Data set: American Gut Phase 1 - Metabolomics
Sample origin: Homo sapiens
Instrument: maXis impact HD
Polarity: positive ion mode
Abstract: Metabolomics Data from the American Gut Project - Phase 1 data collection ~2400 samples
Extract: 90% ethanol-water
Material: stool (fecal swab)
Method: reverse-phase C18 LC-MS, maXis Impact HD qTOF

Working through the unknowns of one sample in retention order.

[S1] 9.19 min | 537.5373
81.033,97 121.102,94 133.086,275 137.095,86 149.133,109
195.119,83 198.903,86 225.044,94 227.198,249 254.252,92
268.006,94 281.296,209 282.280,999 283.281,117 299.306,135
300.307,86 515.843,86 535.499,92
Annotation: Best ion formula, uncertain: C34H69N2O2+. This scan alone may not settle the call.

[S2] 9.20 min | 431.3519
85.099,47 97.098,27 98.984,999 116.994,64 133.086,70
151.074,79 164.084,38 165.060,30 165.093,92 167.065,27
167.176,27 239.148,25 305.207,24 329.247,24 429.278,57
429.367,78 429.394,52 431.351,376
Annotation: Best ion formula, uncertain: C28H47O3+. This scan alone may not settle the call. Some main peaks are unassigned, so the spectrum may be mixed.

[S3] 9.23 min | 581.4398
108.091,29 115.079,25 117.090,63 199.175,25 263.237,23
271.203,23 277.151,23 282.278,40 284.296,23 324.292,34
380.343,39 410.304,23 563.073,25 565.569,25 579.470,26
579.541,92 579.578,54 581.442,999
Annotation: No formula scored well. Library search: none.

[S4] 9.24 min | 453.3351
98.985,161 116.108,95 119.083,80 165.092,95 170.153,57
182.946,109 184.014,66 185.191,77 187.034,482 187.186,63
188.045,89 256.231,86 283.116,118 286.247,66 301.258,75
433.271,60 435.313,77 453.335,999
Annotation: Best ion formula, uncertain: C30H45O3+. This scan alone may not settle the call.

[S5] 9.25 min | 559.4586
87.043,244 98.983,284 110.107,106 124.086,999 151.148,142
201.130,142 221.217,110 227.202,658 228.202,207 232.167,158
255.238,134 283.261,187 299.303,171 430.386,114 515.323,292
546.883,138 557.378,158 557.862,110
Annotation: The ion is C32H63O7+. This scan alone may not settle the call.

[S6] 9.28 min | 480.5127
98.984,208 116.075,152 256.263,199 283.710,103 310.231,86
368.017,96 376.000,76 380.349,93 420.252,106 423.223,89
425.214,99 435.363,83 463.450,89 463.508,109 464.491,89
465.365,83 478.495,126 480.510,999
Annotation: Best ion formula, uncertain: C32H66NO+. This scan alone may not settle the call.

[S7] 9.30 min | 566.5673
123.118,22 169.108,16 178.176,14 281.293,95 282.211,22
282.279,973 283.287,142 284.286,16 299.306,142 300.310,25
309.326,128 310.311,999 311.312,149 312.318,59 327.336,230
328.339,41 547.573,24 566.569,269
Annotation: [M+H]+ of C36H72N2O2; a weak lead is N-[2-(hexadecanoylamino)ethyl]octadecanamide, CCCCCCCCCCCCCCCCCC(=O)NCCNC(=O)CCCCCCCCCCCCCCC or something close to it. What was isolated is the M+1 isotope of that ion.

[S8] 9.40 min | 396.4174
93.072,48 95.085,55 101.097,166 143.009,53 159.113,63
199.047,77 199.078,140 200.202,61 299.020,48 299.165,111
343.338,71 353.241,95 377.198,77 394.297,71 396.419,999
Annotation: Best ion formula, uncertain: C26H54NO+. This scan alone may not settle the call.
